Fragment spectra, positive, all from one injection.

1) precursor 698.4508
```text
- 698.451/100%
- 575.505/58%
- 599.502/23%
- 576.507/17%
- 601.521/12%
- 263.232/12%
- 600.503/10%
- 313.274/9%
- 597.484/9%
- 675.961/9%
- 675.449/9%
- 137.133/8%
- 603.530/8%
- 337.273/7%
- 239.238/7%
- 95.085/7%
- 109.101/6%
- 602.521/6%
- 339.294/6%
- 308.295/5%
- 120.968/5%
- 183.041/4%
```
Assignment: Low-mass fragments fit 137.133 C10H17+, 109.101 C8H13+. No confident formula. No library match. Retention 600 s.

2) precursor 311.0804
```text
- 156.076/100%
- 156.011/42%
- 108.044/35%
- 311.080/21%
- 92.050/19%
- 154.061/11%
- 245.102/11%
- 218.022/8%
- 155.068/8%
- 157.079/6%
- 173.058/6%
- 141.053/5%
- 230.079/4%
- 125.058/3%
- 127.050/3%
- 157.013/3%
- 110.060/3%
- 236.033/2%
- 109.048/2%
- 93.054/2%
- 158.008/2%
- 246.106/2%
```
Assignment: [M+H]+ of C12H14N4O4S, probably Sulfadimethoxine, COc1cc(NS(=O)(=O)c2ccc(N)cc2)nc(OC)n1. Class: Benzene and substituted derivatives. Estimated probability 0.79. Retention 263 s.
Fragment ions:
  311.080 C12H15N4O4S+ (precursor)
  156.076 C6H10N3O2+ (*Nc1cc(OC)nc(OC)n1)
  156.011 C6H6NO2S+ (*S(=O)(=O)c1ccc(N)cc1)
  154.061 C6H8N3O2+ (*Nc1cc(OC)nc(OC)n1)
  108.044 C6H6NO+
  92.050 C6H6N+ (*c1ccc(N)cc1)
Candidates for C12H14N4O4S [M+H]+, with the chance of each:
  Sulfadimethoxine, COc1cc(NS(=O)(=O)c2ccc(N)cc2)nc(OC)n1 (0.79)
  sulphamoprine, COc1cc(OC)nc(NS(=O)(=O)c2ccc(N)cc2)n1 (0.09)
  Sulfadoxine, COc1ncnc(NS(=O)(=O)c2ccc(N)cc2)c1OC (0.05)
  none of these (0.07)

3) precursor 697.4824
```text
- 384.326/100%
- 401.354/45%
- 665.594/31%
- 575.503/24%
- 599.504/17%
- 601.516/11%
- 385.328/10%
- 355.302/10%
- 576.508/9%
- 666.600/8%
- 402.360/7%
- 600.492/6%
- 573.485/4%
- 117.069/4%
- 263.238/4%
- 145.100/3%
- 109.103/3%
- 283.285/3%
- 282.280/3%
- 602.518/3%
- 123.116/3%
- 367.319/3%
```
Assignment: Ion formula C39H70O8P+; adduct and structure open. This scan alone may not settle the call. Retention 577 s.

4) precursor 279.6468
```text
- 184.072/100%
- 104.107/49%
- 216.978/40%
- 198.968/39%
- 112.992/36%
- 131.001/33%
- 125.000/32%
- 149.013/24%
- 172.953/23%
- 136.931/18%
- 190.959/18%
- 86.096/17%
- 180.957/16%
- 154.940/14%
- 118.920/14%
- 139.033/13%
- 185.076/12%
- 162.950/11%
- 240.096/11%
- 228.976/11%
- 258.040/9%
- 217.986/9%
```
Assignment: No confident formula. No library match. Retention 411 s.

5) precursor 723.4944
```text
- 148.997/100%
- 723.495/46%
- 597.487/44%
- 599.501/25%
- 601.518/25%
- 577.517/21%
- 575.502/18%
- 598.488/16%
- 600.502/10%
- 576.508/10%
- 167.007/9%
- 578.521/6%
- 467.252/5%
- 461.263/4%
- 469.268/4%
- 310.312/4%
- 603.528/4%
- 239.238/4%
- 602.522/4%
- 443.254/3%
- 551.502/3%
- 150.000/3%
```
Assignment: [M+Na]+ of C39H73O8P; a weak lead is 1-palmitoyl-2-linoleoyl-glycero-3-phosphoethanol, CCCCCC=CCC=CCCCCCCCC(=O)OC(COC(=O)CCCCCCCCCCCCCCC)COP(=O)(O)OCC or something close to it. Estimated probability 0.56. Retention 641 s.
Fragment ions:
  723.495 C39H73NaO8P+ (precursor)
  601.518 C37H70NaO4+
  599.501 C37H68NaO4+
  469.268 C23H43NaO6P+
  467.252 C23H41NaO6P+
  461.263 C21H43NaO7P+
  167.007 C2H9NaO5P+
  148.997 C2H7NaO4P+

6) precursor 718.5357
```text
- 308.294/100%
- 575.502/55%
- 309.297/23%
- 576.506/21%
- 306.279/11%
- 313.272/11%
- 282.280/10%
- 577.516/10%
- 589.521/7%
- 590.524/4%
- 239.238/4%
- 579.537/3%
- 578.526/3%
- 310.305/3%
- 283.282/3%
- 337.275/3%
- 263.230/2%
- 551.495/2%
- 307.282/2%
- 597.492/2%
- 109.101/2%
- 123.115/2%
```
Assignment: Likely the lipid PE 34:1 (C39H76NO8P, [M+H]+). Estimated probability 0.90. Retention 591 s.
Fragment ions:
  589.521 C38H69O4+
  575.502 C37H67O4+
  308.294 C20H38NO+
  306.279 C20H36NO+
  282.280 C18H36NO+

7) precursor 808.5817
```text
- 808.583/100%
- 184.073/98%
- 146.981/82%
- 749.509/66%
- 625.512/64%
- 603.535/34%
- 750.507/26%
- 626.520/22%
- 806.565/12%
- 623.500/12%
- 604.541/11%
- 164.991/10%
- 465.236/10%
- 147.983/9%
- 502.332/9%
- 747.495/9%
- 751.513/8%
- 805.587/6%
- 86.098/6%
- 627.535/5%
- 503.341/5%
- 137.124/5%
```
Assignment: Ion formula C44H84NNaO8P+; adduct and structure open. Class: Glycerophospholipids. This scan alone may not settle the call. Estimated probability 0.93. Retention 507 s.
Fragment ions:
  808.583 C44H84NNaO8P+ (precursor)
  750.507 C40H74NNaO8P+ loss of C4H10
  749.509 C41H75NaO8P+ loss of C3H9N
  502.332 C26H49NO6P+
  465.236 C23H39NaO6P+

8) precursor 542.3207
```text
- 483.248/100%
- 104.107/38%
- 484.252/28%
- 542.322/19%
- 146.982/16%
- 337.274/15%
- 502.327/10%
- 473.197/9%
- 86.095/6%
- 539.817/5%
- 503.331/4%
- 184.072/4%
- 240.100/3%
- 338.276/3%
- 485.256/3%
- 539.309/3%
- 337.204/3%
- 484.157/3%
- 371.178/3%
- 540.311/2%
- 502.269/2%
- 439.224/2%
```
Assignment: Tentative composition C26H50NNaO7P+. This scan alone may not settle the call. Estimated probability 0.62. Retention 409 s.
Fragment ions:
  542.322 C26H50NNaO7P+ (precursor)
  483.248 C23H41NaO7P+ loss of C3H9N
  337.274 C21H37O3+
  146.982 C2H5NaO4P+
  104.107 C5H14NO+

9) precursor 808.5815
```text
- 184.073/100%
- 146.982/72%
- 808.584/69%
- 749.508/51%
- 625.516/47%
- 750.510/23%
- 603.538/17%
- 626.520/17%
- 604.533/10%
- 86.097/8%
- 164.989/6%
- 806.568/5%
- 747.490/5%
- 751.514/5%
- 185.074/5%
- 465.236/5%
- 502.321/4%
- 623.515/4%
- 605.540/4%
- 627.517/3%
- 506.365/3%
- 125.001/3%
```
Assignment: Tentative composition C44H84NNaO8P+. Class: Glycerophospholipids. This scan alone may not settle the call. Estimated probability 0.82. Retention 538 s.
Fragment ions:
  808.584 C44H84NNaO8P+ (precursor)
  749.508 C41H75NaO8P+ loss of C3H9N
  465.236 C23H39NaO6P+
  146.982 C2H5NaO4P+
  86.097 C5H12N+

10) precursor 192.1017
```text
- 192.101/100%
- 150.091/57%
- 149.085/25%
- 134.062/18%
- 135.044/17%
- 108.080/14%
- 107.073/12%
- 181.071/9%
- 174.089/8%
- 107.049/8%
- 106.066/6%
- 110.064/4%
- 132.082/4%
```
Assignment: Ion formula C11H14NO2+; adduct and structure open. This scan alone may not settle the call. Estimated probability 0.96. Retention 166 s.
Fragment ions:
  192.101 C11H14NO2+ (precursor)
  150.091 C9H12NO+ loss of C2H2O
  149.085 C9H11NO+•
  135.044 C8H7O2+ loss of C3H7N
  107.073 C7H9N+•
  107.049 C7H7O+ loss of C4H7NO
  106.066 C7H8N+ loss of C4H6O2

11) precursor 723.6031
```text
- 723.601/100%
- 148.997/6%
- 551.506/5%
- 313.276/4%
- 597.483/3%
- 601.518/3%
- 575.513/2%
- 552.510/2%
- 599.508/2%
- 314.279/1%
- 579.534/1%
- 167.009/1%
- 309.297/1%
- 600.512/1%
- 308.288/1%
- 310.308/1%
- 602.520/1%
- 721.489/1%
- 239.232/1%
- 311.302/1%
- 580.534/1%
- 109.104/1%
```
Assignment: Tentative composition C44H80N2NaO4+. This ion alone may not settle the call. Estimated probability 0.69. Retention 577 s.
Fragment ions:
  723.601 C44H80N2NaO4+ (precursor)
  600.512 C42H66NO+
  597.483 C37H66NaO4+
  580.534 C39H68N2O+•
  313.276 C22H35N+•

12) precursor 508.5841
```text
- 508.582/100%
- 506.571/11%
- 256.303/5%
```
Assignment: Ion formula C35H74N+; adduct and structure open. This scan alone may not settle the call. Retention 634 s.

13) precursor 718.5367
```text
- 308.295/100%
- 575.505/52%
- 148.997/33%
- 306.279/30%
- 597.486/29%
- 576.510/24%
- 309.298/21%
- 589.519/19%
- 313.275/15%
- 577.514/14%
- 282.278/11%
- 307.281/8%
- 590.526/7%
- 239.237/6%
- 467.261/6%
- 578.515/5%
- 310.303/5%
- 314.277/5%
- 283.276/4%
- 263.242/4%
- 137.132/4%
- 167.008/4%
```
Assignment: Likely the lipid PE 34:1 (C39H76NO8P, [M+H]+). Estimated probability 0.87. Retention 623 s.
Fragment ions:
  597.486 C32H70O7P+
  590.526 C34H73NO4P+
  589.519 C38H69O4+
  575.505 C37H67O4+
  313.275 C19H37O3+
  308.295 C20H38NO+
  306.279 C20H36NO+
  239.237 C16H31O+
  137.132 C10H17+

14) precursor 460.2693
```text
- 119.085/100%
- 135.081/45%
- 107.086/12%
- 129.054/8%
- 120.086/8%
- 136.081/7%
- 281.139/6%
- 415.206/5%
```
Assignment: Low-mass fragments fit 135.081 C9H11O+, 119.085 C9H11+. No confident formula. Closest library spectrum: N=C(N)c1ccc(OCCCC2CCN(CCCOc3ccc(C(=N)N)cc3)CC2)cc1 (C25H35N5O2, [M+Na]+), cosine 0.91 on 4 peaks; too weak to name it. Retention 379 s.

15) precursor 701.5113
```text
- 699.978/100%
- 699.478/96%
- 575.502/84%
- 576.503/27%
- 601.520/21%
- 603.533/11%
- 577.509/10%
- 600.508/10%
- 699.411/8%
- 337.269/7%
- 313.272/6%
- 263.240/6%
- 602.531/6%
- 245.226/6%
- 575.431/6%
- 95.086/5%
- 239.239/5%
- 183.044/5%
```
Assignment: Ion formula C39H74O8P+; adduct and structure open. Retention 571 s.

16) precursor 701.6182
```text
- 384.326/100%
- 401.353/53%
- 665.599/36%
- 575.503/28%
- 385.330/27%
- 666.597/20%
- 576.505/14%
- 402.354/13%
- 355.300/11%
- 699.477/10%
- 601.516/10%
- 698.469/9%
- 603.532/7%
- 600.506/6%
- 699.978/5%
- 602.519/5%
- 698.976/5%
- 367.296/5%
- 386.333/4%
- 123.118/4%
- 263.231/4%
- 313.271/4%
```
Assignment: Tentative composition C44H81N2O4+. Class: Fatty Acyls. Estimated probability 0.67. Retention 577 s.
Fragment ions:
  665.599 C44H77N2O2+ loss of 2 H2O
  603.532 C39H71O4+ loss of C5H10N2
  575.503 C37H67O4+
  401.353 C26H45N2O+
  384.326 C26H42NO+
  367.296 C21H39N2O3+
  355.300 C25H39O+
Candidates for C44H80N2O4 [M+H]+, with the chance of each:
  CCCCCCC(O)CCCCCCCCCCC(=O)NCc1cccc(CNC(=O)CCCCCCCCCCC(O)CCCCCC)c1 (0.28)
  CCCCCCC(O)CCCCCCCCCCC(=O)NCc1ccc(CNC(=O)CCCCCCCCCCC(O)CCCCCC)cc1 (0.17)
  CCCCCCCC(O)CCCCCCCCCC(=O)NCc1cccc(CNC(=O)CCCCCCCCCC(O)CCCCCCC)c1 (0.03)
  none of these (0.52)

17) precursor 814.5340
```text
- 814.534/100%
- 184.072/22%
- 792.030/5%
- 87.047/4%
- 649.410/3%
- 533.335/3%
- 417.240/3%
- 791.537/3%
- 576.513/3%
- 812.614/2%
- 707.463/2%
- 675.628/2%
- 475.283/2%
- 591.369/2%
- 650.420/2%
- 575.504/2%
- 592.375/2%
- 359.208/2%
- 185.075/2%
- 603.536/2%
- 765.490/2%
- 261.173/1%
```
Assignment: Ion formula C45H78NNaO8P+; adduct and structure open. This ion alone may not settle the call. Retention 638 s.

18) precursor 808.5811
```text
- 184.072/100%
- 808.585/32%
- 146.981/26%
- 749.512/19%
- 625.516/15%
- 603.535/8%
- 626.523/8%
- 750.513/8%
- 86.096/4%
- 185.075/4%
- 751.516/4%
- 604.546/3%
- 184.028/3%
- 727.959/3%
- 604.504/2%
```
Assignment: Tentative composition C44H84NNaO8P+. Class: Glycerophospholipids. This scan alone may not settle the call. Estimated probability 0.88. Retention 606 s.
Fragment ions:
  808.585 C44H84NNaO8P+ (precursor)
  749.512 C41H75NaO8P+ loss of C3H9N
  626.523 C35H74NNaO4P+
  184.072 C9H12O4+•
  146.981 C2H5NaO4P+
  86.096 C5H12N+

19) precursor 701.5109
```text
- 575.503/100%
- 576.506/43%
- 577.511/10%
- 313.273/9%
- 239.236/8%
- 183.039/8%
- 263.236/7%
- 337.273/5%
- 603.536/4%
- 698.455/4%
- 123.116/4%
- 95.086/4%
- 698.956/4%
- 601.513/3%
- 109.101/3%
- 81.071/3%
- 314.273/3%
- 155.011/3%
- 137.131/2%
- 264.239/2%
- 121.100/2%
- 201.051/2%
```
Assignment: Ion C39H74O8P+, likely [M+H]+ of C39H73O8P; structure open. Class: Glycerophospholipids. Estimated probability 0.98. Retention 615 s.
Fragment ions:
  603.536 C39H71O4+ loss of H3PO4
  575.503 C37H67O4+
  337.273 C21H37O3+
  313.273 C19H37O3+
  123.116 C9H15+
Candidates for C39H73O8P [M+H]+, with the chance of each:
  1-palmitoyl-2-linoleoyl-glycero-3-phosphoethanol, CCCCCC=CCC=CCCCCCCCC(=O)OC(COC(=O)CCCCCCCCCCCCCCC)COP(=O)(O)OCC (0.30)
  CCCCCC=CCC=CCCCCCCCC(=O)OCC(COP(=O)(O)OCC)OC(=O)CCCCCCCCCCCCCCC (0.13)
  CCCCCC=CCC=CCCCCCCCC(=O)OC(COC(=O)C(C)CCCCCCCCCCCCC)COP(=O)(O)OCC (0.03)
  none of these (0.54)

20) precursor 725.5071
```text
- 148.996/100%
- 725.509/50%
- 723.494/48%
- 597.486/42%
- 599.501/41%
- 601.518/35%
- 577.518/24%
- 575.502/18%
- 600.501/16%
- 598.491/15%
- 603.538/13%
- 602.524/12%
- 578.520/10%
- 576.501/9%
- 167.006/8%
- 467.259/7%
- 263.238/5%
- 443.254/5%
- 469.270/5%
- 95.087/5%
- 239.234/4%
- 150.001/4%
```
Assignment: Ion formula C39H75NaO8P+; adduct and structure open. Class: Glycerophospholipids. Estimated probability 0.98. Retention 648 s.
Fragment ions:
  725.509 C39H75NaO8P+ (precursor)
  601.518 C37H70NaO4+
  599.501 C37H68NaO4+
  469.270 C23H43NaO6P+
  263.238 C18H31O+

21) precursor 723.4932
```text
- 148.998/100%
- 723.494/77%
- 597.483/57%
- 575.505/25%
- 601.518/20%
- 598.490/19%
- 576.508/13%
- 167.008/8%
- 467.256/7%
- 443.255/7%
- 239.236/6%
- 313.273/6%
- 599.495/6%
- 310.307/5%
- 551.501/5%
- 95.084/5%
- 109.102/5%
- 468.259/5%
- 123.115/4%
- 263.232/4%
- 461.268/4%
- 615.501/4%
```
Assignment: [M+Na]+ of C39H73O8P; a weak lead is CCCCCC=CCC=CCCCCCCCC(=O)OCC(COP(=O)(O)OCC)OC(=O)CCCCCCCCCCCCCCC or something close to it. Class: Glycerophospholipids. Estimated probability 0.53. Retention 620 s.
Fragment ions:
  723.494 C39H73NaO8P+ (precursor)
  601.518 C37H70NaO4+
  575.505 C37H67O4+
  467.256 C23H41NaO6P+
  313.273 C19H37O3+
  167.008 C2H9NaO5P+
  148.998 C2H7NaO4P+
  109.102 C8H13+
Candidates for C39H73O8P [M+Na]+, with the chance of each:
  1-palmitoyl-2-linoleoyl-glycero-3-phosphoethanol, CCCCCC=CCC=CCCCCCCCC(=O)OC(COC(=O)CCCCCCCCCCCCCCC)COP(=O)(O)OCC (0.30)
  CCCCCC=CCC=CCCCCCCCC(=O)OCC(COP(=O)(O)OCC)OC(=O)CCCCCCCCCCCCCCC (0.20)
  CCCCCC=CCC=CCCCCCCCC(=O)OC(COC(=O)C(C)CCCCCCCCCCCCC)COP(=O)(O)OCC (0.04)
  none of these (0.46)

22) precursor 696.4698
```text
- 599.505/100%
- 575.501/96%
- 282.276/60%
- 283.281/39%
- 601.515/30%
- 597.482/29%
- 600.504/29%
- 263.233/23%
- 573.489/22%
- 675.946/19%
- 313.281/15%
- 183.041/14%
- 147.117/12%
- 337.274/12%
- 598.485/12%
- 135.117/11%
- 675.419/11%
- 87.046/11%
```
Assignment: Tentative composition C39H68O8P+. The selected precursor is its M+1 isotope peak. Retention 601 s.

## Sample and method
Source given for the study: food metagenome
Mass spectrometer: maXis
Preparation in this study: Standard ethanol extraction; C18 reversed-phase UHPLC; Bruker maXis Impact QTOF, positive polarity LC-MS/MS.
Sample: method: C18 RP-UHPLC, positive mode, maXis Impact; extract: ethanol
Title: GFOP - Food - Plate11 grain nut
Accession: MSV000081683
